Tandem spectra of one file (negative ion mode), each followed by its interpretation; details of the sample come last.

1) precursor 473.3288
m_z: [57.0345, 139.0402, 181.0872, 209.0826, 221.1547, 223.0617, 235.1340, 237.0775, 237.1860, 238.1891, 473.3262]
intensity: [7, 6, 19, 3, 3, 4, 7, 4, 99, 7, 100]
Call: Low-mass fragments fit 139.0402 C7H7O3-, 57.0345 C3H5O-. Candidate ion formulas, none certain: C29H45O5- 0.39. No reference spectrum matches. Collision energy 27.5.

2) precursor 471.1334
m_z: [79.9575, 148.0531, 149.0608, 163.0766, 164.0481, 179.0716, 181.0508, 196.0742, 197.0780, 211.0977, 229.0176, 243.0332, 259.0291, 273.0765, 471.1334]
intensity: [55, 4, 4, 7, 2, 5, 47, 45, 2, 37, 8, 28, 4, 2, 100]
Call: Candidate ion formulas, none certain: C21H27O10S- 0.60. If right, neutral C21H28O10S, [M-H]-. If C21H27O10S-: fragments: 259.0291 C10H11O6S-, 243.0332 C10H11O5S-, 229.0176 C9H9O5S-, 211.0977 C11H15O4-, 181.0508 C9H9O4-, 179.0716 C10H11O3-, 163.0766 C10H11O2-, 149.0608 C9H9O2-. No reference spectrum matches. Collision energy 27.5.

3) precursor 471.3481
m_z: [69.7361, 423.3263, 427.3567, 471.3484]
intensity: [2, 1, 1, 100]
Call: Best ion formula, uncertain: C30H47O4-. Collision energy 27.5.

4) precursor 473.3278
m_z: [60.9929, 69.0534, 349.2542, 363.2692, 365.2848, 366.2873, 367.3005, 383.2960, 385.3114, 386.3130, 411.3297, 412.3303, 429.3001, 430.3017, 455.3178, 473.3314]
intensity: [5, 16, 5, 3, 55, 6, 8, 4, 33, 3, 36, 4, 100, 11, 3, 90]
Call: Best ion formula, uncertain: C29H45O5-. Collision energy 27.5.
Annotated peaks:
473.3314: C29H45O5- (precursor)
429.3001: C27H41O4- (loss of C2H4O)
385.3114: C26H41O2- (loss of C3H4O3)
383.2960: C26H39O2- (loss of C3H6O3)
367.3005: C26H39O-
365.2848: C26H37O-
60.9929: CHO3-

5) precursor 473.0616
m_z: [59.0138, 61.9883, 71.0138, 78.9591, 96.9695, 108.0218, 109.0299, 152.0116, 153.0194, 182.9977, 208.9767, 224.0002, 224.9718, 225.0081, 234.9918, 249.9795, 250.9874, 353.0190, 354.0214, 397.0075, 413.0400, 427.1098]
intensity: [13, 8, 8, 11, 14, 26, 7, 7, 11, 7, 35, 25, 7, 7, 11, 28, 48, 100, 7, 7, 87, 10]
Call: Losses from the precursor: C2H4O2 to 413.0400. Low-mass fragments fit 109.0299 C6H5O2-, 71.0138 C3H3O2-, 59.0138 C2H3O2-. No confident formula. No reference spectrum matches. Collision energy 27.5.

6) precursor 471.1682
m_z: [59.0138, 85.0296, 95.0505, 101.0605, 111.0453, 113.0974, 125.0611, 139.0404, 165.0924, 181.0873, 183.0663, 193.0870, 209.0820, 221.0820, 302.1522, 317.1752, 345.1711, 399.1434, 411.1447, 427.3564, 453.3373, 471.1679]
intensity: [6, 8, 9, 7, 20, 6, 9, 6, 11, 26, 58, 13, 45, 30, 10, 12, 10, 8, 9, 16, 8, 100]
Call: Low-mass fragments fit 165.0924 C10H13O2-, 139.0404 C7H7O3-, 125.0611 C7H9O2-, 113.0974 C7H13O-, 111.0453 C6H7O2-, 95.0505 C6H7O-, 85.0296 C4H5O2-, 59.0138 C2H3O2-. Candidate ion formulas, none certain: C22H31O9S- 0.12. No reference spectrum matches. Collision energy 27.5.

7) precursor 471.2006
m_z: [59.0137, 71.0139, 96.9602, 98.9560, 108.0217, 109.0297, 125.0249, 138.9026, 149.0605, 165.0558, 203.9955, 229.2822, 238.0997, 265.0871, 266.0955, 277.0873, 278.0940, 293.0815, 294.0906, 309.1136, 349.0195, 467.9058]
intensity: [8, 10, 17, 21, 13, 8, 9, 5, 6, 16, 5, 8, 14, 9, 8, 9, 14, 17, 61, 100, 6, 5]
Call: Low-mass fragments fit 125.0249 C6H5O3-, 109.0297 C6H5O2-, 71.0139 C3H3O2-, 59.0137 C2H3O2-. No confident formula. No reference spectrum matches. Collision energy 27.5.

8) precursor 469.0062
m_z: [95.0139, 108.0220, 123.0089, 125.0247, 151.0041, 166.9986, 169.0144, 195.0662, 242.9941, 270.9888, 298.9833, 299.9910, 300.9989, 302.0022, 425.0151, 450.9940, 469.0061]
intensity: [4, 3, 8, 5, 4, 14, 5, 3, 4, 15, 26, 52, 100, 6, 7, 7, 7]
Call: Tentatively Valoneic acid dilactone, O=C(O)c1cc(O)c(O)c(O)c1Oc1cc2c(=O)oc3c(O)c(O)cc4c(=O)oc(c1O)c2c34 or a related isomer (C21H10O13, [M-H]-). Collision energy 27.5.
Chance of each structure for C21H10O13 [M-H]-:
26% Valoneic acid dilactone, O=C(O)c1cc(O)c(O)c(O)c1Oc1cc2c(=O)oc3c(O)c(O)cc4c(=O)oc(c1O)c2c34
5% O=C(O)c1cc(Oc2cc3c(=O)oc4c(O)c(O)cc5c(=O)oc(c2O)c3c45)c(O)c(O)c1O
4% Sanguisorbic acid dilactone, O=C(O)c1cc(O)c(O)c(Oc2c(O)c(=O)c3oc(O)c4cc(O)c(=O)c5oc(O)c2c3c45)c1
65% something else

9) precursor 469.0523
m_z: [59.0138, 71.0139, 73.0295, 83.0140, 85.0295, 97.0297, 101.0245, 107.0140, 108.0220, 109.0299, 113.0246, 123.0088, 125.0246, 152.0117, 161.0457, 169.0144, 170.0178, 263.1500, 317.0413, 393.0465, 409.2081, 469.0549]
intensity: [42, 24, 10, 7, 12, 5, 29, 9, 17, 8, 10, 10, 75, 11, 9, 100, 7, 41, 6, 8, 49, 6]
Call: Low-mass fragments fit 161.0457 C6H9O5-, 125.0246 C6H5O3-, 113.0246 C5H5O3-, 109.0299 C6H5O2-, 101.0245 C4H5O3-, 85.0295 C4H5O2-, 83.0140 C4H3O2-, 73.0295 C3H5O2-, 71.0139 C3H3O2-, 59.0138 C2H3O2-. No confident formula. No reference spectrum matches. Collision energy 27.5.

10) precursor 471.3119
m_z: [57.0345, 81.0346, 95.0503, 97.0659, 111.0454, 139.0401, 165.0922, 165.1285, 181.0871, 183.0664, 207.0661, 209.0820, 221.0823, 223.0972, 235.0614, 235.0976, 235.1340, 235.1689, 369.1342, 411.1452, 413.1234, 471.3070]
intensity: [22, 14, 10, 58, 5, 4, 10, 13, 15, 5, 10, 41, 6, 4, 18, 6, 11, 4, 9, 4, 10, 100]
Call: Candidate ion formulas, none certain: C29H43O5- 0.88. If C29H43O5-: fragments: 235.1340 C14H19O3-, 235.0976 C13H15O4-, 235.0614 C12H11O5-, 223.0972 C12H15O4-, 221.0823 C12H13O4-, 209.0820 C11H13O4-, 207.0661 C11H11O4-, 183.0664 C9H11O4-, 181.0871 C10H13O3-, 165.1285 C11H17O-, 165.0922 C10H13O2-, 139.0401 C7H7O3-, 111.0454 C6H7O2-, 97.0659 C6H9O-, 95.0503 C6H7O-, 81.0346 C5H5O-, 57.0345 C3H5O-. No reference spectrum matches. Collision energy 27.5.

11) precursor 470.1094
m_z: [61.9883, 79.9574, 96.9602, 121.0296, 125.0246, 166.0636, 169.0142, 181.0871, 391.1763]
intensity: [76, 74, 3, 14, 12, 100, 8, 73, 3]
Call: Low-mass fragments fit 125.0246 C6H5O3-. Candidate ion formulas, none certain: C24H24NO5S2- 0.19; C15H24N3O12S- 0.16. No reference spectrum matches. Collision energy 27.5.

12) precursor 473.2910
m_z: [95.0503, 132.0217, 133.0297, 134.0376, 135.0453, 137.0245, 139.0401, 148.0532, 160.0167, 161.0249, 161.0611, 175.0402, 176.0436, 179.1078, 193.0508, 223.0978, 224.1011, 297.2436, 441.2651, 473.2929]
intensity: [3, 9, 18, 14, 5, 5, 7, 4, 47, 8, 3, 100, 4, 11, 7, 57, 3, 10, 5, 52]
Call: Tentatively COc1cc(C=CC(=O)OCCCCCCCCC=CCCCCCCCC(=O)O)ccc1O or a related isomer (C28H42O6, [M-H]-). Likely class: Cinnamic acids and derivatives. Collision energy 27.5.
Annotated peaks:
473.2929: C28H41O6- (precursor)
441.2651: C27H37O5- (loss of CH4O)
297.2436: C18H33O3-
223.0978: C12H15O4-
193.0508: C10H9O4-
179.1078: C11H15O2-
175.0402: C10H7O3-
161.0249: C9H5O3-
139.0401: C7H7O3-
137.0245: C7H5O3-
135.0453: C8H7O2-
134.0376: C8H6O2-•
133.0297: C8H5O2-
Chance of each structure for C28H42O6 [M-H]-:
50% COc1cc(C=CC(=O)OCCCCCCCCC=CCCCCCCCC(=O)O)ccc1O
10% COC(=O)C=CCCCCCCCCCCCCCCOC(=O)C=Cc1ccc(O)c(OC)c1
40% something else

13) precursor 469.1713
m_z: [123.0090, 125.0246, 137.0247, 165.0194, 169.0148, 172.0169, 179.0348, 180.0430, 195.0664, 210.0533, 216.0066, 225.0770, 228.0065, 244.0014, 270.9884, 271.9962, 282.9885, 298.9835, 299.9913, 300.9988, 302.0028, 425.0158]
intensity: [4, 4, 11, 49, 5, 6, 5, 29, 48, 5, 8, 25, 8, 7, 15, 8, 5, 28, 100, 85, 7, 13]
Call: Best ion formula, uncertain: C22H29O11-. Some main peaks are unassigned, so the spectrum may be mixed. Collision energy 27.5.

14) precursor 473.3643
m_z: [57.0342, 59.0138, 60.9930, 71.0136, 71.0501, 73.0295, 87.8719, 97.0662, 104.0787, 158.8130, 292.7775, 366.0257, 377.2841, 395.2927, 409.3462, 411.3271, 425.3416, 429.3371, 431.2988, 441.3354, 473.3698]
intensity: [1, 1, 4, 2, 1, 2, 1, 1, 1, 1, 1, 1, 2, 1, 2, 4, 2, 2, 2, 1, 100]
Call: Candidate ion formulas, none certain: C30H49O4- 0.69. If C30H49O4-: fragments: 429.3371 C28H45O3-, 425.3416 C29H45O2-, 411.3271 C28H43O2-, 377.2841 C27H37O-, 97.0662 C6H9O-, 73.0295 C3H5O2-, 71.0501 C4H7O-, 71.0136 C3H3O2-, 60.9930 CHO3-, 59.0138 C2H3O2-, 57.0342 C3H5O-. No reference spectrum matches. Collision energy 27.5.

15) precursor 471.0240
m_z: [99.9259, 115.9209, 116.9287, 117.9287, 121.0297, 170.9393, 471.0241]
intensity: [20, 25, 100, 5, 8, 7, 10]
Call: Reads as inorganic or metal-containing ion. Collision energy 27.5.

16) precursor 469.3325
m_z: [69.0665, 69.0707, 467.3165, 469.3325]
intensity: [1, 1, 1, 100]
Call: Composition C30H45O4-; not identified further. Collision energy 27.5.

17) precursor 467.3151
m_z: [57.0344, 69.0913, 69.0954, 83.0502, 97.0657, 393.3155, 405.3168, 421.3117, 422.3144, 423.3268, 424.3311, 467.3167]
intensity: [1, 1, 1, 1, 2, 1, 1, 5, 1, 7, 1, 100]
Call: Best ion formula, uncertain: C30H43O4-. Collision energy 27.5.
Annotated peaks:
467.3167: C30H43O4- (precursor)
423.3268: C29H43O2- (loss of CO2)
421.3117: C29H41O2- (loss of CH2O2)
405.3168: C29H41O- (loss of CH2O3)
393.3155: C28H41O- (loss of C2H2O3)
97.0657: C6H9O-
83.0502: C5H7O-
57.0344: C3H5O-

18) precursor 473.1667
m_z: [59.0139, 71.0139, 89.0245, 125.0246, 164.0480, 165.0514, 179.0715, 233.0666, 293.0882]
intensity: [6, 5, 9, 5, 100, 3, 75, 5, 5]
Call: Tentatively C=CCc1cc(OC)c(O)c(OC2OC(COC3OCC(O)(CO)C3O)C(O)C(O)C2O)c1 or a related isomer (C21H30O12, [M-H]-). Likely class: Organooxygen compounds. Collision energy 27.5.
Annotated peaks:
293.0882: C11H17O9-
233.0666: C9H13O7-
179.0715: C10H11O3-
164.0480: C9H8O3-•
125.0246: C6H5O3-
89.0245: C3H5O3-
71.0139: C3H3O2-
59.0139: C2H3O2-

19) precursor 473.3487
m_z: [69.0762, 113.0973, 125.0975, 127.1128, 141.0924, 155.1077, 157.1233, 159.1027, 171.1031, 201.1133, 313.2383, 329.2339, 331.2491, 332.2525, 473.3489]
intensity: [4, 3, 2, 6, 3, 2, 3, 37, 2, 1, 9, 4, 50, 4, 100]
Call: Candidate ion formulas, none certain: C26H49O7- 0.86. If C26H49O7-: peaks explained: 331.2491 C18H35O5-, 329.2339 C18H33O5-, 313.2383 C18H33O4-, 171.1031 C9H15O3-, 159.1027 C8H15O3-, 157.1233 C9H17O2-, 155.1077 C9H15O2-, 141.0924 C8H13O2-, 127.1128 C8H15O-, 113.0973 C7H13O-. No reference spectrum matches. Collision energy 27.5.

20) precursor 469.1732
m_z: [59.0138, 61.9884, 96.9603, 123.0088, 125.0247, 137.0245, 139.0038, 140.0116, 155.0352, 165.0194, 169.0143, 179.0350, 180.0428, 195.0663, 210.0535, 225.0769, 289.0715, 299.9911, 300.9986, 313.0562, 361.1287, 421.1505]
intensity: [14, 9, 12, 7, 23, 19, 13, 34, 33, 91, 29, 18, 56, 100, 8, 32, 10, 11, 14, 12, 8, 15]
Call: C22H29O11-; most likely C22H30O11 as [M-H]-. No structure assigned. Collision energy 27.5.
Annotated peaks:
421.1505: C21H25O9- (loss of CH4O2)
361.1287: C19H21O7-
313.0562: C13H13O9-
289.0715: C15H13O6-
225.0769: C11H13O5-
195.0663: C10H11O4-
180.0428: C9H8O4-•
179.0350: C9H7O4-
169.0143: C7H5O5-
165.0194: C8H5O4-
155.0352: C7H7O4-
140.0116: C6H4O4-•
137.0245: C7H5O3-
125.0247: C6H5O3-
59.0138: C2H3O2-
Chance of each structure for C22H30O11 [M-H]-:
19% COc1cc(C(O)C(CO)Oc2c(OC)cc(C(O)C(O)CO)cc2OC)cc(OC)c1O (in silico)
81% something else

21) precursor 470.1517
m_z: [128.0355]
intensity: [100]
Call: C17H28NO14-; most likely C17H29NO14 as [M-H]-. No structure assigned. Collision energy 27.5.
Annotated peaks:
128.0355: C5H6NO3-
Chance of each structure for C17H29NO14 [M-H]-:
16% NC(CCC(=O)OCC1OC(OC2(CO)OC(CO)C(O)C2O)C(O)C(O)C1O)C(=O)O
12% NC(CCC(=O)OCC1(OC2OC(CO)C(O)C(O)C2O)OC(CO)C(O)C1O)C(=O)O
9% NC(CCC(=O)OC1C(O)C(CO)OC1(CO)OC1OC(CO)C(O)C(O)C1O)C(=O)O
5% NC(CCC(=O)OC1C(OC2(CO)OC(CO)C(O)C2O)OC(CO)C(O)C1O)C(=O)O (in silico)
58% something else

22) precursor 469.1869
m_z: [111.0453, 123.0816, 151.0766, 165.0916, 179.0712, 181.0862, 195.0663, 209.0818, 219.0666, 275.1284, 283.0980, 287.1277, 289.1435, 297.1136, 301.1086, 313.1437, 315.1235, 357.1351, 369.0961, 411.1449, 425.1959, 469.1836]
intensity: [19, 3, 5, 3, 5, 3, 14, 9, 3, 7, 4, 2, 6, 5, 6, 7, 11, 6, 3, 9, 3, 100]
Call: Low-mass fragments fit 123.0816 C8H11O-, 111.0453 C6H7O2-. No confident formula. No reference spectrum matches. Collision energy 27.5.

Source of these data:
Organism listed for the study: Callistemon rigidus
Acquired on: Q Exactive
Title: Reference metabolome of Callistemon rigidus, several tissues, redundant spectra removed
